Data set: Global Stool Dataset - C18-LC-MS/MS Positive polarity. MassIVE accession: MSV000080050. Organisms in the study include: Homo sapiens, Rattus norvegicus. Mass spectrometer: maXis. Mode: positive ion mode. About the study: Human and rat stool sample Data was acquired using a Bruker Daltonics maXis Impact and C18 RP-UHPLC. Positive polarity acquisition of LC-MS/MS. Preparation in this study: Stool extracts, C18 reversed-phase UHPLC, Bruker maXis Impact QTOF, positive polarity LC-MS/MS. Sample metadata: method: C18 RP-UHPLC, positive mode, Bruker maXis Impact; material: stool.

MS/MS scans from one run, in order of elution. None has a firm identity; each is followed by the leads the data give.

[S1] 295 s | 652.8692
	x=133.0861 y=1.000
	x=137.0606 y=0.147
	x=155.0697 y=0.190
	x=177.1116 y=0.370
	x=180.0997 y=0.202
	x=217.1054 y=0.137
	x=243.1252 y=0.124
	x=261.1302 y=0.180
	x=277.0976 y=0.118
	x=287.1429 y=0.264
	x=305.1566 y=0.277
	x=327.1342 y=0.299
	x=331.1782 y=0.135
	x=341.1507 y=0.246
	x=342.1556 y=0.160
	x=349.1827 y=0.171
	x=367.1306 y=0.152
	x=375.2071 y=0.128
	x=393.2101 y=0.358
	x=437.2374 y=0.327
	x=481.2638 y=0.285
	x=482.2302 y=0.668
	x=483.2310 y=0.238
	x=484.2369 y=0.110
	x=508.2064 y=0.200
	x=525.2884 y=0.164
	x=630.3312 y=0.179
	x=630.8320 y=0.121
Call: Fragments with one fitting formula: 137.0606 C8H9O2+.

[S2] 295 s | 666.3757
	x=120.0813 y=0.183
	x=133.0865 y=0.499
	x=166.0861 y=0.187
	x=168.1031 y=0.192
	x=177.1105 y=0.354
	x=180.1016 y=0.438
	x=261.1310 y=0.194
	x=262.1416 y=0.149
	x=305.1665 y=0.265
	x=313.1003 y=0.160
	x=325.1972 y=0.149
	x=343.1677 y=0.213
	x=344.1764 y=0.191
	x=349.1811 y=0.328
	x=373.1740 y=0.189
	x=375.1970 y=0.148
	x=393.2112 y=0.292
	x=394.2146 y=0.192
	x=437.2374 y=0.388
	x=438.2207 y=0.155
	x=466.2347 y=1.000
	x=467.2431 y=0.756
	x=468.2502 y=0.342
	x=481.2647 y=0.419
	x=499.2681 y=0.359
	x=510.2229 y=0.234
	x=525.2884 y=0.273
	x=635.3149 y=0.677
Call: Fragments with one fitting formula: 120.0813 C8H10N+. Candidate ion formulas, none certain: C35H57NO9P+ 0.12.

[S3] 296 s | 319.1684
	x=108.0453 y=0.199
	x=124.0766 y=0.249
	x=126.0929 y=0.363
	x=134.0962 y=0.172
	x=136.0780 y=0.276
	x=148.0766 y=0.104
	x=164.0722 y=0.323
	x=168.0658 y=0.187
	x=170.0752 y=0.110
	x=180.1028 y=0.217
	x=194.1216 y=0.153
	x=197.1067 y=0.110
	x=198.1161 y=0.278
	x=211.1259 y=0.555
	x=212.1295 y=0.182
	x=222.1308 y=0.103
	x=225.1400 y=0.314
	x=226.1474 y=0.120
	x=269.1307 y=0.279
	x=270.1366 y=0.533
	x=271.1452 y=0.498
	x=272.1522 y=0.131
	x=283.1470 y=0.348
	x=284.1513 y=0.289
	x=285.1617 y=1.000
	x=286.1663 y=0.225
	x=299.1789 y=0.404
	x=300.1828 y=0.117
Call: Mass differences fit 2 H2O to 283.1470. Fragments with one fitting formula: 134.0962 C9H12N+, 124.0766 C7H10NO+, 108.0453 C6H6NO+.

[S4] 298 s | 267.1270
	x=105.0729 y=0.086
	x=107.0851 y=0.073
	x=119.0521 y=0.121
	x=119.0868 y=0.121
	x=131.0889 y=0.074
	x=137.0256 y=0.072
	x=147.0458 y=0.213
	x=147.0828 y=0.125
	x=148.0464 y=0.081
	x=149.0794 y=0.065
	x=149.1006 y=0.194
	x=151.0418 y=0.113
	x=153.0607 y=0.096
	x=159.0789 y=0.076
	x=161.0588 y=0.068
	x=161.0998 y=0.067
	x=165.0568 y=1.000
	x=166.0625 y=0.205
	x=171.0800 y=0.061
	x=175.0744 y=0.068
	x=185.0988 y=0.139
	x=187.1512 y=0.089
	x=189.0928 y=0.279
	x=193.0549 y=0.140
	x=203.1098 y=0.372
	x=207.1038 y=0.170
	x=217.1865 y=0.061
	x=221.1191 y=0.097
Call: Mass differences fit CH2O2 + H2O to 203.1098. Fragments with one fitting formula: 107.0851 C8H11+. Candidate ion formulas, none certain: C11H23O5S+ 0.12.

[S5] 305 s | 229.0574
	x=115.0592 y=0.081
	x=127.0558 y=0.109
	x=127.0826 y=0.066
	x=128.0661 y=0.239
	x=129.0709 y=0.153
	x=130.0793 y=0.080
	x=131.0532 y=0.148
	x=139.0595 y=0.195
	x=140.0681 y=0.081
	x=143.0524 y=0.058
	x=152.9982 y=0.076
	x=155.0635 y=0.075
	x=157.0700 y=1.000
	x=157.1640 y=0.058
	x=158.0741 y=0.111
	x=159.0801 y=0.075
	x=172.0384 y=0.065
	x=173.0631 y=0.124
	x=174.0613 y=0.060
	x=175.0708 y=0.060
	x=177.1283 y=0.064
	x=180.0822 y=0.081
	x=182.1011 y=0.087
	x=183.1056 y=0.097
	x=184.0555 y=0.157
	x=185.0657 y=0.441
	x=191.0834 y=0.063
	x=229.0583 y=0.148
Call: No confident match or formula.

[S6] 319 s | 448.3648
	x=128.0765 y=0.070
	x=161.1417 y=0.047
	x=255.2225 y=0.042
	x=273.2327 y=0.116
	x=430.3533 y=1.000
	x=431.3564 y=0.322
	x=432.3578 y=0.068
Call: Mass differences fit H2O to 430.3533. Candidate ion formulas, none certain: C24H50NO6+ 0.73. The first would be C24H49NO6 as [M+H]+.

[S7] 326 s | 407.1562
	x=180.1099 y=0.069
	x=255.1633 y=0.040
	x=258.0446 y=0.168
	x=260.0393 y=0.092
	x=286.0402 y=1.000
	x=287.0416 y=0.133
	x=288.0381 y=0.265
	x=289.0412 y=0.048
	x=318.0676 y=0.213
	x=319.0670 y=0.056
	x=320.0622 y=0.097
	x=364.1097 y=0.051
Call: Likely metal adduct ion.

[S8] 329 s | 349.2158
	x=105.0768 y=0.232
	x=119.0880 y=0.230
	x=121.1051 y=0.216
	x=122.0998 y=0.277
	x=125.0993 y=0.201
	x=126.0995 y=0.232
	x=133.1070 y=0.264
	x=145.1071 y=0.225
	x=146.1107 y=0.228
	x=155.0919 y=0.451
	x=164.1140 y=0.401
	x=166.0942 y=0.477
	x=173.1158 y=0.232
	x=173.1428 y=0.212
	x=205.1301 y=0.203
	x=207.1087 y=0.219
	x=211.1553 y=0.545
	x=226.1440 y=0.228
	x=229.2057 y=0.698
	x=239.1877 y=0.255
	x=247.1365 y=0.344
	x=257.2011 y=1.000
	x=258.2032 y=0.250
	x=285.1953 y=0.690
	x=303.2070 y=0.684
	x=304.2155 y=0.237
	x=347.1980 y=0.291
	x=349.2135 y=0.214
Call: Fragments with one fitting formula: 145.1071 C5H13N4O+.

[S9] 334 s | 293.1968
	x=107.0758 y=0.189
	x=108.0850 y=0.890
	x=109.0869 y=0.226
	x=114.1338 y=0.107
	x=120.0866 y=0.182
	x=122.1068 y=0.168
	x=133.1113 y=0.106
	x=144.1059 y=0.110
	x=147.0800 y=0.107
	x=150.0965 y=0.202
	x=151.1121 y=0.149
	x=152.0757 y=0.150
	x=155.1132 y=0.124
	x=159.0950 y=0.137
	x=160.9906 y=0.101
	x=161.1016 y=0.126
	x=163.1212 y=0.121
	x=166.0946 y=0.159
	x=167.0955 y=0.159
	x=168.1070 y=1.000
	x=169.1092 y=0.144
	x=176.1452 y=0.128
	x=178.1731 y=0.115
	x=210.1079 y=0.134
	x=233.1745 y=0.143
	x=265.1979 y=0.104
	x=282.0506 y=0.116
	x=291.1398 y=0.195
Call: Mass differences fit C2H4O2 to 233.1745.

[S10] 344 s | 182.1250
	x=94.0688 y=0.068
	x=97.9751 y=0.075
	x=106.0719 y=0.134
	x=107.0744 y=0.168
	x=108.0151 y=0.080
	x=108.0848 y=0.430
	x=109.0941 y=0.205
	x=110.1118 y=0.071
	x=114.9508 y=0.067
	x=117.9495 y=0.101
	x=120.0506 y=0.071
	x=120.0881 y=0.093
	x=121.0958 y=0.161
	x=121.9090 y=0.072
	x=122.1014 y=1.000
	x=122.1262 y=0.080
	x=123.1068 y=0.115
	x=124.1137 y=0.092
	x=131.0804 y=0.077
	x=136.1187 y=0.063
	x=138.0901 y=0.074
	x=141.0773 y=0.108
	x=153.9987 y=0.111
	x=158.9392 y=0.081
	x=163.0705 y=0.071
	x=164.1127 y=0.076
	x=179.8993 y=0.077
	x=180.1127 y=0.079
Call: Fragments with one fitting formula: 121.0958 C4H13N2O2+.

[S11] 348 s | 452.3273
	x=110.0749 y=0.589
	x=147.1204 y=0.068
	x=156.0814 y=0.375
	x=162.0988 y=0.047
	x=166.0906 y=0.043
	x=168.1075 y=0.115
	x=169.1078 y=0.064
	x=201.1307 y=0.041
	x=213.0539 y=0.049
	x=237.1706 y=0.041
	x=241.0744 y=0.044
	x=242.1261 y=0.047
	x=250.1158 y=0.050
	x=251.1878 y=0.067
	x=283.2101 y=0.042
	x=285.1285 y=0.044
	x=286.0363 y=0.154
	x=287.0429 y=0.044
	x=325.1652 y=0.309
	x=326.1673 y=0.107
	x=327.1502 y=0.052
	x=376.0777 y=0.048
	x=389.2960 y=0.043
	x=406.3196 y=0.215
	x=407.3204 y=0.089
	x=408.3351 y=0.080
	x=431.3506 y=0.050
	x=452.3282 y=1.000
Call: Mass differences fit CO2 to 408.3351, CH2O2 to 406.3196. Fragments with one fitting formula: 156.0814 C11H10N+.

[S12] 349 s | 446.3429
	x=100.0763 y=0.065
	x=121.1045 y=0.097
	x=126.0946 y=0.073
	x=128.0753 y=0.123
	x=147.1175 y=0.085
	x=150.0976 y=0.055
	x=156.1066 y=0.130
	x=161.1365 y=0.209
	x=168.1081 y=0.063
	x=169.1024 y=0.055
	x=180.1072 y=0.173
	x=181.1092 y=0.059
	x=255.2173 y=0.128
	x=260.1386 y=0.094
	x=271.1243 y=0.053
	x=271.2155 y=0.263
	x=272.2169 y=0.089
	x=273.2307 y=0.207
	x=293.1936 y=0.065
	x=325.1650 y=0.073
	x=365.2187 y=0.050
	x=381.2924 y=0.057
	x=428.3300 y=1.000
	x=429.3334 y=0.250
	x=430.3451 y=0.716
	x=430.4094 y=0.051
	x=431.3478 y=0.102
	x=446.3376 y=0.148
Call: Mass differences fit H2O to 428.3300. Fragments with one fitting formula: 147.1175 C11H15+, 100.0763 C5H10NO+.

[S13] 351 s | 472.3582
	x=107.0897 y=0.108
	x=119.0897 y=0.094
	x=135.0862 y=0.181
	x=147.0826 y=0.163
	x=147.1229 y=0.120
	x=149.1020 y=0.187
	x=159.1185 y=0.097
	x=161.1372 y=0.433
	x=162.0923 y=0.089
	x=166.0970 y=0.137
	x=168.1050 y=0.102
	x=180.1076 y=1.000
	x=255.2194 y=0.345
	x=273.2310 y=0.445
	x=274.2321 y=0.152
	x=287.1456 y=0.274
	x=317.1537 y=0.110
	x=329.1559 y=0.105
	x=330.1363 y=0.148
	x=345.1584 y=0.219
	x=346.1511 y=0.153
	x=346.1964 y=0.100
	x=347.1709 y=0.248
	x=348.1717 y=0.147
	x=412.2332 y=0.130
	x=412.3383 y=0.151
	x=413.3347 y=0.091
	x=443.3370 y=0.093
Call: Mass differences fit C2H4O2 to 412.3383. Fragments with one fitting formula: 147.1229 C5H15N4O+.

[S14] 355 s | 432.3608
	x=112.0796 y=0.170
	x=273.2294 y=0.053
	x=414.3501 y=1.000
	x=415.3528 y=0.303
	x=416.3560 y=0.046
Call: Best ion formula, uncertain: C26H46N3O2+. A better scan would help confirm this.
Peak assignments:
- 414.3501 = C26H44N3O+ loss of H2O

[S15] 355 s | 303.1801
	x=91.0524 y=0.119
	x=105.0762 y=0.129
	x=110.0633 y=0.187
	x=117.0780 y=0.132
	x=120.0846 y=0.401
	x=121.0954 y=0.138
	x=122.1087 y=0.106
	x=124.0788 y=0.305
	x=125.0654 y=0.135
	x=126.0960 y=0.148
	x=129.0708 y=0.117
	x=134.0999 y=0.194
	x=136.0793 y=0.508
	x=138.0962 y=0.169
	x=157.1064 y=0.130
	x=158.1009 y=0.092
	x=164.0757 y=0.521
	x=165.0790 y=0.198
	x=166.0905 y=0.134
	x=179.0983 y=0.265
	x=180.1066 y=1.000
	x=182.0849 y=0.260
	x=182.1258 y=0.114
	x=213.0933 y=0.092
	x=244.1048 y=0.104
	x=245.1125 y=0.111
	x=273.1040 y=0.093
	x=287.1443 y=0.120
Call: Mass differences fit C3H9N to 244.1048. Fragments with one fitting formula: 129.0708 C10H9+.

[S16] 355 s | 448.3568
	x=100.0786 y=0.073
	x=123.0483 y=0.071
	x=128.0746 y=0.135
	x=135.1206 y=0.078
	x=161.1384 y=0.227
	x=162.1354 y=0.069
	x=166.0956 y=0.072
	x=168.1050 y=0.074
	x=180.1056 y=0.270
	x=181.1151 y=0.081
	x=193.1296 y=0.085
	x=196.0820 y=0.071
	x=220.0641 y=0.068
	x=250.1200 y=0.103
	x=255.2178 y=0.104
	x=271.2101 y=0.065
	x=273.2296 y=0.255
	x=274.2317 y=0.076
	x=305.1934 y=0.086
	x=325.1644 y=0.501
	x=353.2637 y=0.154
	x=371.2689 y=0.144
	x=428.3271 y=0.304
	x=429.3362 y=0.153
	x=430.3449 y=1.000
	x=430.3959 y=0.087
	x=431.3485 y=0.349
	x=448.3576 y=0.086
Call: Mass differences fit H2O to 430.3449. Fragments with one fitting formula: 161.1384 C6H17N4O+.

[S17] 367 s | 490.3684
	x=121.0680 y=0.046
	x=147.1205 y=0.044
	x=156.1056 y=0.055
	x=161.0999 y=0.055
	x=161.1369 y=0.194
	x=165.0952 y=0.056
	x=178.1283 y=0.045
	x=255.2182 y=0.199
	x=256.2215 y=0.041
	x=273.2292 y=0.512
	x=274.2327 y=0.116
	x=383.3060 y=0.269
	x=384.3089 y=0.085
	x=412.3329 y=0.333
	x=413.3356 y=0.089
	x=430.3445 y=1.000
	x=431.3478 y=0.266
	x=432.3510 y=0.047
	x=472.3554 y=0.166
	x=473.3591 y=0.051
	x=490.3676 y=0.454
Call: Mass differences fit H2O to 472.3554, C2H4O2 to 430.3445.

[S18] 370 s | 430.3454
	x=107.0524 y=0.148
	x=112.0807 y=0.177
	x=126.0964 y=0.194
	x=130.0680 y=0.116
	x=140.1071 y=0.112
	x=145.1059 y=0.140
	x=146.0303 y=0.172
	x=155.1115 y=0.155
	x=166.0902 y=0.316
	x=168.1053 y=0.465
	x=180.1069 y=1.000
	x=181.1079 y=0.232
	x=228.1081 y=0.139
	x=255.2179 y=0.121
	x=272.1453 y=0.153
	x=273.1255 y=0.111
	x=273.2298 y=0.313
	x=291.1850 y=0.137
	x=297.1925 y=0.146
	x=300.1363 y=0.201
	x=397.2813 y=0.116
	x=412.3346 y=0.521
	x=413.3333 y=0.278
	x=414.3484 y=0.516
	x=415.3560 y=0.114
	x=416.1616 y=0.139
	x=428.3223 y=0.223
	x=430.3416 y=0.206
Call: Mass differences fit H2O to 412.3346. Candidate ion formulas, none certain: C24H49NO3P+ 0.13.

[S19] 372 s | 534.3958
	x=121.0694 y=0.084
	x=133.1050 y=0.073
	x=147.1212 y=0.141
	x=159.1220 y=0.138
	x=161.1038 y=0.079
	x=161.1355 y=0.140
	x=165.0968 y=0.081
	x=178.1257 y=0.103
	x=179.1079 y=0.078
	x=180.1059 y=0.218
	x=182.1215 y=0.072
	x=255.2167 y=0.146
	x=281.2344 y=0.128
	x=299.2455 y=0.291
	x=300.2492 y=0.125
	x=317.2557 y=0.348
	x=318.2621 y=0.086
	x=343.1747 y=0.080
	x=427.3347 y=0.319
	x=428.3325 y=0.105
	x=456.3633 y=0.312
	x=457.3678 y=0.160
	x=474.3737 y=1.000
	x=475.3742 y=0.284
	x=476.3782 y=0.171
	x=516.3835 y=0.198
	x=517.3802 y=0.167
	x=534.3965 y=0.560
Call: Mass differences fit H2O to 516.3835, C2H4O2 to 474.3737.
